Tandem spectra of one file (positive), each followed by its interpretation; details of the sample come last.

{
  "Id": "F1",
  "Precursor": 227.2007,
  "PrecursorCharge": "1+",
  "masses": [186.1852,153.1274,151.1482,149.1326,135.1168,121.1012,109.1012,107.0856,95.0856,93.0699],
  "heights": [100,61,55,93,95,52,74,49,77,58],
  "ion": ["","C10H17O+","C11H19+","C11H17+","","C9H13+","C8H13+","C8H11+","C7H11+","C7H9+"]
}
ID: Ion C14H27O2+, likely [M+H]+ of C14H26O2; structure open. RT 10.4 min.

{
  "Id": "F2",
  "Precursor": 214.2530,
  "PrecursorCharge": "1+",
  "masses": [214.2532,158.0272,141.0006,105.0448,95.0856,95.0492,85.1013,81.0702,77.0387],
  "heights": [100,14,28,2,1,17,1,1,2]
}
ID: Tentative composition C14H32N+. RT 10.1 min.

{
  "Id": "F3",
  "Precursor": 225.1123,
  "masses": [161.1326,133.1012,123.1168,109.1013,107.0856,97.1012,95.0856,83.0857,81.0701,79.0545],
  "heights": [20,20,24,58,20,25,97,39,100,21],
  "ion": ["","C10H13+","C9H15+","C8H13+","C8H11+","C7H13+","C7H11+","C6H11+","C6H9+","C6H7+"]
}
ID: Ion C12H17O4+, likely [M+H]+ of C12H16O4; structure open. RT 10.3 min.

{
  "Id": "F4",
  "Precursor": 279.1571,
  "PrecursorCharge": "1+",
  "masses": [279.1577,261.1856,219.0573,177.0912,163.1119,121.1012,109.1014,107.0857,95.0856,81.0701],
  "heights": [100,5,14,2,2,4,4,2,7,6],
  "ion": ["precursor","","","C11H13O2+","C11H15O+","C9H13+","C8H13+","C8H11+","C7H11+","C6H9+"]
}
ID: Tentative composition C14H24NaO4+. RT 10.2 min.

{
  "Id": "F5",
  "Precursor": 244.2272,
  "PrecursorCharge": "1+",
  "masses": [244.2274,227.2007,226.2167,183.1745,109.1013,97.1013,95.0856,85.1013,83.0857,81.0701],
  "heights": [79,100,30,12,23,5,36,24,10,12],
  "ion": ["precursor","C14H27O2+","C14H28NO+","C12H23O+","C8H13+","C7H13+","C7H11+","C6H13+","C6H11+","C6H9+"]
}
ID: Tentatively N-lauroylethanolamine, CCCCCCCCCCCC(=O)NCCO or a related isomer (C14H29NO2, [M+H]+). Likely class: Organonitrogen compounds. RT 10.4 min.
Chance of each structure for C14H29NO2 [M+H]+: N-lauroylethanolamine, CCCCCCCCCCCC(=O)NCCO: 52% | N-(3-hydroxypropyl)undecanamide, CCCCCCCCCCC(=O)NCCCO: 11% | 2-aminoethyl dodecanoate, CCCCCCCCCCCC(=O)OCCN: 5% | none of these: 32%

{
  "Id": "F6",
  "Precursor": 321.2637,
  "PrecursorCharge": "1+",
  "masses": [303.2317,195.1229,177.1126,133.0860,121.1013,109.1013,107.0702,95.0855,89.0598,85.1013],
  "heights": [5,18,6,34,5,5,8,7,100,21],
  "ion": ["","C8H19O5+","","","C9H13+","C8H13+","C4H11O3+","C7H11+","","C6H13+"]
}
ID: Tentatively 2-[2-[2-(2-nonoxyethoxy)ethoxy]ethoxy]ethanol, CCCCCCCCCOCCOCCOCCOCCO or a related isomer (C17H36O5, [M+H]+). Likely class: Organooxygen compounds. RT 10.6 min.
Chance of each structure for C17H36O5 [M+H]+: 2-[2-[2-(2-nonoxyethoxy)ethoxy]ethoxy]ethanol, CCCCCCCCCOCCOCCOCCOCCO: 20% | none of these: 80%

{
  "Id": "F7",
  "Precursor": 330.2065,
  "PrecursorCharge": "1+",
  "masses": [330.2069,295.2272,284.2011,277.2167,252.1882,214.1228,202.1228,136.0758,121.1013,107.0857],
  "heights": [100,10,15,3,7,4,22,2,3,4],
  "ion": ["precursor","","C19H26NO+","","C19H24+•","C14H16NO+","C13H16NO+","C8H10NO+","C9H13+","C8H11+"]
}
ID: Tentatively CC(C)c1ccc2c(c1)C(=NO)CC1C(C)(C(=O)O)CCCC21C or a related isomer (C20H27NO3, [M+H]+). Likely class: Prenol lipids. RT 10.5 min.
Chance of each structure for C20H27NO3 [M+H]+: CC(C)c1ccc2c(c1)C(=NO)CC1C(C)(C(=O)O)CCCC21C: 23% | CC(C)c1ccc2c(c1)NC(=O)CC1C(C)(C(=O)O)CCCC21C: 10% | none of these: 67%

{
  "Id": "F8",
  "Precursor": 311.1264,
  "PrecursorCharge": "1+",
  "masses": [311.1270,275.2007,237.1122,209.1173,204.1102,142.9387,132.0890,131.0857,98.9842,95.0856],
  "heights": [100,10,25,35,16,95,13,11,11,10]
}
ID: Small ions: 131.0857 C10H11+, 95.0856 C7H11+. RT 10.5 min.

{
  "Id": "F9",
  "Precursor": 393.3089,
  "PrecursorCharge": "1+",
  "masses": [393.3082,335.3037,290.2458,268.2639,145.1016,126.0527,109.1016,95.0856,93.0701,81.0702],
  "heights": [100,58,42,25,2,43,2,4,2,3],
  "ion": ["precursor","C19H40N2NaO+","C17H33NNaO+","C17H34NO+","","C4H9NNaO2+","","C7H11+","C7H9+","C6H9+"]
}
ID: Likely Myristamidopropyl betaine, CCCCCCCCCCCCCC(=O)NCCC[N+](C)(C)CC(=O)[O-] or a close isomer (C21H42N2O3, [M+Na]+). Likely class: Carboxylic acids and derivatives. RT 10.2 min.
Chance of each structure for C21H42N2O3 [M+Na]+: Myristamidopropyl betaine, CCCCCCCCCCCCCC(=O)NCCC[N+](C)(C)CC(=O)[O-]: 72% | none of these: 28%

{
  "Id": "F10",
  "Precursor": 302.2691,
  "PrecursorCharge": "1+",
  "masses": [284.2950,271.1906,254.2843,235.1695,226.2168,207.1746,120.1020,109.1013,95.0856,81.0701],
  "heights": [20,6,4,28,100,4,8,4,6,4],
  "ion": ["","","","","C14H28NO+","","C5H14NO2+","C8H13+","C7H11+","C6H9+"]
}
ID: Ion C17H36NO3+, likely [M+H]+ of C17H35NO3; structure open. Likely class: Fatty Acyls. RT 10.6 min.

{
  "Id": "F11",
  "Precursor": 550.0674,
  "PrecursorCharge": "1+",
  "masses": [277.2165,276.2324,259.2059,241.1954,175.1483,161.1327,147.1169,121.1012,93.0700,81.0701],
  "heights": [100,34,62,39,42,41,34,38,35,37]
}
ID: Small ions: 161.1327 C12H17+, 147.1169 C11H15+, 121.1012 C9H13+, 93.0700 C7H9+, 81.0701 C6H9+. RT 10.4 min.

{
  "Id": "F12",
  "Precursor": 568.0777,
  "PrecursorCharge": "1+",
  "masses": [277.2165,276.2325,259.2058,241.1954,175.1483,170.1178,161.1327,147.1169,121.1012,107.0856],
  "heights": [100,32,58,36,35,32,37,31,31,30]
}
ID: Small ions: 170.1178 C9H16NO2+, 161.1327 C12H17+, 147.1169 C11H15+, 121.1012 C9H13+, 107.0856 C8H11+. RT 10.5 min.

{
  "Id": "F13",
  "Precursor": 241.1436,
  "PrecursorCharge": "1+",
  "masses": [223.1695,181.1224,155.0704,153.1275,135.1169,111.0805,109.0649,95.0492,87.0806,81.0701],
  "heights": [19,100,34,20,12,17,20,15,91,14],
  "ion": ["","C11H17O2+","C8H11O3+","C10H17O+","C10H15+","C7H11O+","C7H9O+","C6H7O+","C5H11O+","C6H9+"]
}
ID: Tentative composition C13H21O4+. RT 10.2 min.
Chance of each structure for C13H20O4 [M+H]+: 3,3-dimethyl-1,5-dioxacyclotridec-9-ene-6,13-dione, CC1(C)COC(=O)CCC=CCCC(=O)OC1: 10% | 5,5-dimethyl-3,7-dioxabicyclo[7.2.2]tridecane-2,8-dione, CC1(C)COC(=O)C2CCC(CC2)C(=O)OC1: 4% | none of these: 86%

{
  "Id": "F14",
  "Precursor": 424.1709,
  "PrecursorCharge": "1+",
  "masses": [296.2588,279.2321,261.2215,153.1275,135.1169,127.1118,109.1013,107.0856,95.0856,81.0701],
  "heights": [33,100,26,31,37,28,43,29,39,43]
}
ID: Small ions: 153.1275 C10H17O+, 135.1169 C10H15+, 127.1118 C8H15O+, 109.1013 C8H13+, 107.0856 C8H11+, 95.0856 C7H11+, 81.0701 C6H9+. RT 10.5 min.

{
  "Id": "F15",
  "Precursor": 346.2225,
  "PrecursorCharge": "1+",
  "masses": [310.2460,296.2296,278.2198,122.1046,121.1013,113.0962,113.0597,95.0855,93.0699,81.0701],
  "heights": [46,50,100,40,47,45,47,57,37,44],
  "ion": ["","","","","C9H13+","C7H13O+","C6H9O2+","C7H11+","C7H9+","C6H9+"]
}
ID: Ion C17H32NO6+, likely [M+NH4]+ of C17H28O6; structure open. A better scan would help confirm this. RT 10.2 min.

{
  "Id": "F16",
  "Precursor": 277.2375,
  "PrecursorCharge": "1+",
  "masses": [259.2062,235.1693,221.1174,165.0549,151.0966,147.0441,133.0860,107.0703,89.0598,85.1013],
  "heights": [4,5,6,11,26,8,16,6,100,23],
  "ion": ["","","","","C6H15O4+","","","C4H11O3+","","C6H13+"]
}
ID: Tentatively 2-[2-(2-nonoxyethoxy)ethoxy]ethanol, CCCCCCCCCOCCOCCOCCO (C15H32O4, [M+H]+). Likely class: Organooxygen compounds. RT 10.6 min.
Chance of each structure for C15H32O4 [M+H]+: 2-[2-(2-nonoxyethoxy)ethoxy]ethanol, CCCCCCCCCOCCOCCOCCO: 59% | none of these: 41%

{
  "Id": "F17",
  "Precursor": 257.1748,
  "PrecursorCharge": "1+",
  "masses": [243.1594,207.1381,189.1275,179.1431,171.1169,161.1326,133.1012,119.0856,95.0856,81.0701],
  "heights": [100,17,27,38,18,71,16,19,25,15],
  "ion": ["C13H23O4+","C13H19O2+","C13H17O+","C12H19O+","C13H15+","C12H17+","C10H13+","C9H11+","C7H11+","C6H9+"]
}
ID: A weak lead: FA 13:2;O2 methyl ester, C14H24O4, [M+H]+. RT 10.3 min.

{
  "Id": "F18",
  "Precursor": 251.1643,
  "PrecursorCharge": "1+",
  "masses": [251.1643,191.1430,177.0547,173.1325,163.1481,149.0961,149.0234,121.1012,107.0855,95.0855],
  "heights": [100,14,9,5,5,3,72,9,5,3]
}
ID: Ion C15H23O3+, likely [M+H]+ of C15H22O3; structure open. RT 10.6 min.

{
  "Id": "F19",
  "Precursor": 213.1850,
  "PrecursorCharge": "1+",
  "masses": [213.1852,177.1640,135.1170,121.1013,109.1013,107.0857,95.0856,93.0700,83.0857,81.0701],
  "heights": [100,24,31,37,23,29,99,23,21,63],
  "ion": ["precursor","C13H21+","C10H15+","","C8H13+","C8H11+","C7H11+","C7H9+","C6H11+","C6H9+"]
}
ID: Ion C13H25O2+, likely [M+H]+ of C13H24O2; structure open. RT 10.2 min.

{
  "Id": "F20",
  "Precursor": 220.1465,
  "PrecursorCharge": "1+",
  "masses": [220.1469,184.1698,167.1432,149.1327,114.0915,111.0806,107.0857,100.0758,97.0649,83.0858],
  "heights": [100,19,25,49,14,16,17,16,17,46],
  "ion": ["precursor","C11H22NO+","","","C6H12NO+","C7H11O+","C8H11+","C5H10NO+","C6H9O+","C6H11+"]
}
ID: Tentative composition C11H23ClNO+. RT 10.1 min.

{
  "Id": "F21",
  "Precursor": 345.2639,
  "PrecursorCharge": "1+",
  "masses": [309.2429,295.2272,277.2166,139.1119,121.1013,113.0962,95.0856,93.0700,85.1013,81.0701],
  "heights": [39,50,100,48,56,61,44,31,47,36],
  "ion": ["C19H33O3+","C18H31O3+","C18H29O2+","C9H15O+","C9H13+","C7H13O+","C7H11+","C7H9+","C6H13+","C6H9+"]
}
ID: A weak lead: FA 18:1;O3 methyl ester, C19H36O5, [M+H]+. RT 10.2 min.

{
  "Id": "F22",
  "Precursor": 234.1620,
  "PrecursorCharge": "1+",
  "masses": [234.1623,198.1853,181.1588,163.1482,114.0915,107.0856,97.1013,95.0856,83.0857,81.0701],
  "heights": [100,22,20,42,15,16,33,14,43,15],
  "ion": ["precursor","C12H24NO+","","","C6H12NO+","C8H11+","C7H13+","C7H11+","C6H11+","C6H9+"]
}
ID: Tentatively 12-chlorododecanamide, NC(=O)CCCCCCCCCCCCl or a related isomer (C12H24ClNO, [M+H]+). RT 10.4 min.
Chance of each structure for C12H24ClNO [M+H]+: 12-chlorododecanamide, NC(=O)CCCCCCCCCCCCl: 68% | none of these: 32%

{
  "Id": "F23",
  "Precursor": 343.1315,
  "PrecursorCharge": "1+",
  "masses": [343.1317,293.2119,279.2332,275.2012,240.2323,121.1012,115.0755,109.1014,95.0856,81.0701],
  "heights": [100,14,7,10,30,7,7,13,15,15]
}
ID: Small ions: 121.1012 C9H13+, 115.0755 C6H11O2+, 109.1014 C8H13+, 95.0856 C7H11+, 81.0701 C6H9+. RT 10.5 min.

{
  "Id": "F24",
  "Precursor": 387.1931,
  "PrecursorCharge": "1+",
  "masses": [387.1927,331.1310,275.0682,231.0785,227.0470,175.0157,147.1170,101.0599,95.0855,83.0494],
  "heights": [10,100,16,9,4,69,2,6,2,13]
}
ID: Ion C21H27N2O5+, likely [M+H]+ of C21H26N2O5; structure open. RT 10.2 min.

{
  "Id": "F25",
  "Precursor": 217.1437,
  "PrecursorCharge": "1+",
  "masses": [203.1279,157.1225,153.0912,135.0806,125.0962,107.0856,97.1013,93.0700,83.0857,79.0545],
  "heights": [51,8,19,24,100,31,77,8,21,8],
  "ion": ["C10H19O4+","C9H17O2+","C9H13O2+","C9H11O+","C8H13O+","C8H11+","C7H13+","C7H9+","C6H11+","C6H7+"]
}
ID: [M+H]+ of C11H20O4, probably Dimethyl azelate, COC(=O)CCCCCCCC(=O)OC. Likely class: Fatty Acyls. RT 10.1 min.
Chance of each structure for C11H20O4 [M+H]+: Dimethyl azelate, COC(=O)CCCCCCCC(=O)OC: 71% | 10-Methoxy-10-oxodecanoic acid, COC(=O)CCCCCCCCC(=O)O: 4% | none of these: 25%

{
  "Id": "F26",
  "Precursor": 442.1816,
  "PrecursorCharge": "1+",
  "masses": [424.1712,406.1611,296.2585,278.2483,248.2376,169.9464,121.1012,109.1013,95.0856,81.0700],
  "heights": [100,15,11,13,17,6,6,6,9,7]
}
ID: Formula candidates: C21H33NO5PS+, score 0.12. Neutral losses: H2O to 424.1712, 2 H2O to 406.1611. Small ions: 121.1012 C9H13+, 109.1013 C8H13+, 95.0856 C7H11+, 81.0700 C6H9+. RT 10.3 min.

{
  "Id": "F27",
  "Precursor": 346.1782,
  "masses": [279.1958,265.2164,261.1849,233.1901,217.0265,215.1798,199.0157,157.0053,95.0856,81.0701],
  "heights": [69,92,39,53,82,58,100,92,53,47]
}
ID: Small ions: 95.0856 C7H11+, 81.0701 C6H9+. RT 10.4 min.

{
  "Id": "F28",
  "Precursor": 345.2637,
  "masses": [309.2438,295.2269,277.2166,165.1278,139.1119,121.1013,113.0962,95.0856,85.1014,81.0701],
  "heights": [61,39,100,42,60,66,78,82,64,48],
  "ion": ["","C18H31O3+","C18H29O2+","C11H17O+","C9H15O+","C9H13+","C7H13O+","C7H11+","C6H13+","C6H9+"]
}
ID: A weak lead: FA 18:1;O3 methyl ester, C19H36O5, [M+H]+. RT 10.7 min.

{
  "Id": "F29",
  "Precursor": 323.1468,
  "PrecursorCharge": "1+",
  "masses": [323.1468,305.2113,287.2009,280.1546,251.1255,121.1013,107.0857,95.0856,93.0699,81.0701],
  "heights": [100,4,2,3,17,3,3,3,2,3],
  "ion": ["precursor","","","","C12H20NaO4+","C9H13+","C8H11+","C7H11+","C7H9+","C6H9+"]
}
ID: Ion C15H24NaO6+, likely [M+Na]+ of C15H24O6; structure open. RT 10.2 min.

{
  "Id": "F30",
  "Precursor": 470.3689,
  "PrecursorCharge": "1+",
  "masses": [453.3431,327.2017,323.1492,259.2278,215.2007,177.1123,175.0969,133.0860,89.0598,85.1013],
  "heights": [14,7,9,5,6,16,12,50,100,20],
  "ion": ["C23H49O8+","C14H31O8+","","","C13H27O2+","C8H17O4+","C8H15O4+","C6H13O3+","C4H9O2+","C6H13+"]
}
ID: Tentatively CCCCCCCCCOCCOCCOCCOCCOCCOCCOCCO (C23H48O8, [M+NH4]+). Likely class: Organooxygen compounds. RT 10.6 min.
Chance of each structure for C23H48O8 [M+NH4]+: CCCCCCCCCOCCOCCOCCOCCOCCOCCOCCO: 61% | none of these: 39%

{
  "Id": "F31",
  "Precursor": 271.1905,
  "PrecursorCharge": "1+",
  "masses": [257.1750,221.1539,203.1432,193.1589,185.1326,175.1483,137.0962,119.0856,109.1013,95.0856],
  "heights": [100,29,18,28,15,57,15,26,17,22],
  "ion": ["C14H25O4+","C14H21O2+","C14H19O+","C13H21O+","C14H17+","C13H19+","C9H13O+","C9H11+","C8H13+","C7H11+"]
}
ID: A weak lead: FA 14:2;O2 methyl ester, C15H26O4, [M+H]+. RT 10.5 min.

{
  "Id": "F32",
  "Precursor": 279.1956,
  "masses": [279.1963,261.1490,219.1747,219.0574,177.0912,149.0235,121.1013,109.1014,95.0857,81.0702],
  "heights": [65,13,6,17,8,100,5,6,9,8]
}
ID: Composition C17H27O3+; not identified further. RT 10.6 min.

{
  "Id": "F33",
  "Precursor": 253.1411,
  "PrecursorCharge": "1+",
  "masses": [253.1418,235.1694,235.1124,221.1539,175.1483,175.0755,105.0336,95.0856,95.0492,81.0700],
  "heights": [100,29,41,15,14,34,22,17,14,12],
  "ion": ["precursor","","","","","","C7H5O+","C7H11+","C6H7O+","C6H9+"]
}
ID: Ion C12H22NaO4+, likely [M+Na]+ of C12H22O4; structure open. A better scan would help confirm this. RT 10.4 min.

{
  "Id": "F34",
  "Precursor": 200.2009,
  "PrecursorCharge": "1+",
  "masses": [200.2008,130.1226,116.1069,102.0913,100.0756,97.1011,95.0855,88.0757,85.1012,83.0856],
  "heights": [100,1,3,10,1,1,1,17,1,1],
  "ion": ["precursor","C7H16NO+","C6H14NO+","C5H12NO+","C5H10NO+","","","C4H10NO+","","C6H11+"]
}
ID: Likely Dodecanamide, CCCCCCCCCCCC(N)=O or a close isomer (C12H25NO, [M+H]+). Likely class: Fatty Acyls. RT 10.6 min.
Chance of each structure for C12H25NO [M+H]+: Dodecanamide, CCCCCCCCCCCC(N)=O: 82% | none of these: 18%

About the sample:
Source given for the study: environmental samples
MS platform: Q Exactive
Sample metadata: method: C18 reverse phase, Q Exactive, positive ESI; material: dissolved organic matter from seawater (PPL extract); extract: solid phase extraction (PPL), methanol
Dataset: Lab ETNP 2017 and 2018
